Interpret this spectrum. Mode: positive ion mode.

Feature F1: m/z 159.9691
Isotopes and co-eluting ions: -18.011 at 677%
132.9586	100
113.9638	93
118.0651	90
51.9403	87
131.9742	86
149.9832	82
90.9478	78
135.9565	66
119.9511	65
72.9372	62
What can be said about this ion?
Likely inorganic or metal-containing ion. RT 7.4 min. Energy setting: 40.

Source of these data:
Organism: Homo sapiens
MS platform: Thermo Q Exactive HF-X Orbitrap
Treatment: beta-glucan
Method: reversed phase C18, positive mode
Material: monocytes (cultured cells)
Sample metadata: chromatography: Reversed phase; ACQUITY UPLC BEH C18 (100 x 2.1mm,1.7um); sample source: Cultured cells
Dataset: Lactate activates trained immunity by fueling the tricarboxylic acid cycle and regulating histone lactylation
